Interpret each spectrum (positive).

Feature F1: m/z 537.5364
major: 281.2974; 282.2790 [C18H36NO+]; 283.2806; 299.3055 [C18H39N2O+]; 537.5375 [C34H69N2O2+ (precursor)].
ID: [M+H]+ of C34H68N2O2; a weak lead is N-[2-(hexadecanoylamino)ethyl]hexadecanamide, CCCCCCCCCCCCCCCC(=O)NCCNC(=O)CCCCCCCCCCCCCCC or something close to it. Likely class: Fatty Acyls. RT = 620 s.
Possible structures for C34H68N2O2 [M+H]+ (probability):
  N-[2-(hexadecanoylamino)ethyl]hexadecanamide, CCCCCCCCCCCCCCCC(=O)NCCNC(=O)CCCCCCCCCCCCCCC, p=0.69
  none of these, p=0.31

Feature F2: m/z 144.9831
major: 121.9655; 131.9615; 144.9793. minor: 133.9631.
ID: Reads as inorganic or metal-containing ion. RT = 612 s

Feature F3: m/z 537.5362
major: 282.2791 [C18H36NO+]; 537.5366 [C34H69N2O2+ (precursor)]. minor: 281.2933; 283.2799; 299.3060 [C18H39N2O+]; 300.3060.
ID: [M+H]+ of C34H68N2O2; a weak lead is N-[2-(hexadecanoylamino)ethyl]hexadecanamide, CCCCCCCCCCCCCCCC(=O)NCCNC(=O)CCCCCCCCCCCCCCC or something close to it. Likely class: Fatty Acyls. This scan alone may not settle the call. RT = 621 s.
Possible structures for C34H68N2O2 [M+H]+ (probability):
  N-[2-(hexadecanoylamino)ethyl]hexadecanamide, CCCCCCCCCCCCCCCC(=O)NCCNC(=O)CCCCCCCCCCCCCCC, p=0.59
  none of these, p=0.41

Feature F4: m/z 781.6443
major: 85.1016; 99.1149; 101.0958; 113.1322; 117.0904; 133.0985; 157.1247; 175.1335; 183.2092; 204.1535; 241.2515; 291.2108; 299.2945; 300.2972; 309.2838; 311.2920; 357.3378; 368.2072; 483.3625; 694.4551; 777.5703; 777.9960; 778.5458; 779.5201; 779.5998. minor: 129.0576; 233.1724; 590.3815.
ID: Small ions: 113.1322 C8H17+, 101.0958 C6H13O+. Formula: undetermined. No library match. RT = 553 s

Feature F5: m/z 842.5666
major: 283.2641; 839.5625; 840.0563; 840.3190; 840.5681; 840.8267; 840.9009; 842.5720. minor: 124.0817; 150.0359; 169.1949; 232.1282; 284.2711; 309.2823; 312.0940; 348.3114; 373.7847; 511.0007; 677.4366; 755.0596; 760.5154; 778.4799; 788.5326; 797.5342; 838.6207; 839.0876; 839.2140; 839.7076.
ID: Precursor loses 3 H2O to 788.5326. Small ions: 169.1949 C12H25+. Formula: undetermined. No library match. RT = 594 s

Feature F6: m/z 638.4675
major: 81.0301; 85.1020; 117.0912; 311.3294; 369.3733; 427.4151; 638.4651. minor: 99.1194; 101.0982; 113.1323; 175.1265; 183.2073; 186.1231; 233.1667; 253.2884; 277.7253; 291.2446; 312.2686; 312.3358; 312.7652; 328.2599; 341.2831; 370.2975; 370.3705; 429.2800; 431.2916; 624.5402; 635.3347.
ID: Small ions: 117.0912 C6H13O2+, 113.1323 C8H17+. Formula: undetermined. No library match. RT = 629 s

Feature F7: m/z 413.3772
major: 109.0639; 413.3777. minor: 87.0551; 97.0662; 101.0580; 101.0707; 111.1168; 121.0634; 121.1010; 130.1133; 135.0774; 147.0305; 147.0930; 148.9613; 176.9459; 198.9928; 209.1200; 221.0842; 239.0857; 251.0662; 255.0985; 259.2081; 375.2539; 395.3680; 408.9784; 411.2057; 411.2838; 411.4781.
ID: Tentative composition C29H49O+. RT = 581 s

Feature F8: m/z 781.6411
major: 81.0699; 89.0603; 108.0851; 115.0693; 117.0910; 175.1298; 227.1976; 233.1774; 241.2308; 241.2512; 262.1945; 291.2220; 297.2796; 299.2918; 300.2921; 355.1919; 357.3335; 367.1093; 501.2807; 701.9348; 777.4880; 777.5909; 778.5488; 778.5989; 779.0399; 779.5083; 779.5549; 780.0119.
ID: Small ions: 117.0910 C6H13O2+, 81.0699 C6H9+. Formula: undetermined. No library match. RT = 552 s

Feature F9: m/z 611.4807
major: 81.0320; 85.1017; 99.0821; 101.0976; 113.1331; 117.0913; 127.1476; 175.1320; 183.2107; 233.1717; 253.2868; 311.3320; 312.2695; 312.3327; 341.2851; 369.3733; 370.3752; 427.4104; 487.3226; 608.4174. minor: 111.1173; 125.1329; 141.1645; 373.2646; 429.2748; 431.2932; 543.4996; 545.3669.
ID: Small ions: 127.1476 C9H19+, 117.0913 C6H13O2+. Formula: undetermined. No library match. RT = 573 s

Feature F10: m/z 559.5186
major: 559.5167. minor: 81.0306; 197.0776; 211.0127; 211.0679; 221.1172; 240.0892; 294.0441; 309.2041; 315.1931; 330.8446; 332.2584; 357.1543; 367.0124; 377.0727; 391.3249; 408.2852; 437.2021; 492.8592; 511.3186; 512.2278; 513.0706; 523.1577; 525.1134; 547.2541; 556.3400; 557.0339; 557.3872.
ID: Tentative composition C34H68N2NaO2+. Another ion of the same compound would help confirm this. RT = 620 s

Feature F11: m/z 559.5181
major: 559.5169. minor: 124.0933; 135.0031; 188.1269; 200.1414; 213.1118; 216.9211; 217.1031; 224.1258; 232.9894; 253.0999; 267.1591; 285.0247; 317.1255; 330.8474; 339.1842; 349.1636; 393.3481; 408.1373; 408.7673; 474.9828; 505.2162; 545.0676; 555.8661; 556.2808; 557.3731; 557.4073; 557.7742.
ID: Tentative composition C34H68N2NaO2+. Another ion of the same compound would help confirm this. RT = 619 s

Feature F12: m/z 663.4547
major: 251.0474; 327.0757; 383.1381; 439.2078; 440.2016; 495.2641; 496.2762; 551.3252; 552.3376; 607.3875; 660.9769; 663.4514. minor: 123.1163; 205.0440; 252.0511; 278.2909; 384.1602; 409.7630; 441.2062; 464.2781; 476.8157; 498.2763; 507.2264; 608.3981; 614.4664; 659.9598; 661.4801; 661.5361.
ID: The ion is C42H64O4P+. This scan alone may not settle the call. RT = 601 s

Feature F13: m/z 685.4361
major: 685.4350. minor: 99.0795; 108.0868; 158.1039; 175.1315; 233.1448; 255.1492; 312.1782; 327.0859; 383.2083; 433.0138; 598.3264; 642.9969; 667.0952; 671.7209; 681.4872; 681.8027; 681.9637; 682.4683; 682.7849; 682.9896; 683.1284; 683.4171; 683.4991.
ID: The ion is C42H63NaO4P+. Another ion of the same compound would help confirm this. RT = 601 s

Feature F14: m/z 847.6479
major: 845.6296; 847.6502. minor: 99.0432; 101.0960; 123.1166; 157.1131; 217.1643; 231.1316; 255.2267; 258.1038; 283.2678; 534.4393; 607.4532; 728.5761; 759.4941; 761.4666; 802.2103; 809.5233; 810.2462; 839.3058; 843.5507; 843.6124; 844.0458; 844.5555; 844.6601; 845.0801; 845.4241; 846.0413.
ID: Small ions: 123.1166 C9H15+, 101.0960 C6H13O+. Formula: undetermined. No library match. RT = 546 s

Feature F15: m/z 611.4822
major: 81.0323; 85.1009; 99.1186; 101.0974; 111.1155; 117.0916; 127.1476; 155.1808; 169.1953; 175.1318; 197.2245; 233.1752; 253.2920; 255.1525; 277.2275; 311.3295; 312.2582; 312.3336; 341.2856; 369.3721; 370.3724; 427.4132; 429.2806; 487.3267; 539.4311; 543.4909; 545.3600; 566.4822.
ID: Small ions: 169.1953 C12H25+, 127.1476 C9H19+, 85.1009 C6H13+. Formula: undetermined. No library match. RT = 574 s

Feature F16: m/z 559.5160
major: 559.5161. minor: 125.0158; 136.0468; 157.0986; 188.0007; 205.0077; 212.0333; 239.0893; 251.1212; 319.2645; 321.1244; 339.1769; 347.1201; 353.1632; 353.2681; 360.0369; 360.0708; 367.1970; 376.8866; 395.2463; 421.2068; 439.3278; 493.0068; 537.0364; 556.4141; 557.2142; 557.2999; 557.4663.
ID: Tentative composition C34H68N2NaO2+. Another ion of the same compound would help confirm this. RT = 618 s

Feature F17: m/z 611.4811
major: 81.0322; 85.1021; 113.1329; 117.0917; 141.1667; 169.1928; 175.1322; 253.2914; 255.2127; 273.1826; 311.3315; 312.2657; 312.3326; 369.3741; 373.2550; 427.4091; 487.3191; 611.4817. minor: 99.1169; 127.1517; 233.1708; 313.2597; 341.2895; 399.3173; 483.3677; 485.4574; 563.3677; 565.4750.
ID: Precursor loses CH2O2 to 565.4750. Small ions: 99.1169 C7H15+. Formula: undetermined. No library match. RT = 570 s

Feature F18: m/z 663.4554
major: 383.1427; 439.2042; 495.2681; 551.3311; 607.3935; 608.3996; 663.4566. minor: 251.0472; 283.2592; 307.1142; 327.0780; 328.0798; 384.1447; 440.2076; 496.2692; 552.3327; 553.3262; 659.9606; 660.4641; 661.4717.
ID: The ion is C42H64O4P+. RT = 604 s

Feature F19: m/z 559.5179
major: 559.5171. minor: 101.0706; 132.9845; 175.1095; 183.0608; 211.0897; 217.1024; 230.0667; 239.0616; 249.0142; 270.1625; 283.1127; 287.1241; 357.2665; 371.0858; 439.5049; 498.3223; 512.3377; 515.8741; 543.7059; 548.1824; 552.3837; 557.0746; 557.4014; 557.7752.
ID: Tentative composition C34H68N2NaO2+. Another ion of the same compound would help confirm this. RT = 621 s

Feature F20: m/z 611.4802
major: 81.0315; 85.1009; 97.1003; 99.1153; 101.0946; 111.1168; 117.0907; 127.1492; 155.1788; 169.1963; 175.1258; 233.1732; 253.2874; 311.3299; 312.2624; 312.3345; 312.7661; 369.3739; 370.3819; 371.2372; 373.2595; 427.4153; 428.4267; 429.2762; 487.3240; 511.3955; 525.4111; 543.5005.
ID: Small ions: 155.1788 C11H23+, 117.0907 C6H13O2+, 111.1168 C8H15+, 85.1009 C6H13+. Formula: undetermined. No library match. RT = 576 s

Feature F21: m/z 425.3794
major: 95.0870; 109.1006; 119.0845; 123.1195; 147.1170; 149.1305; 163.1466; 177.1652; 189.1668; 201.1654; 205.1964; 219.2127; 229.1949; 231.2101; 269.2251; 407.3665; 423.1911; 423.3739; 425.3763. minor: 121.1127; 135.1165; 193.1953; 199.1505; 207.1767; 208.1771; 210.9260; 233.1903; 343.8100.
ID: The ion is C30H49O+. This scan alone may not settle the call. RT = 544 s
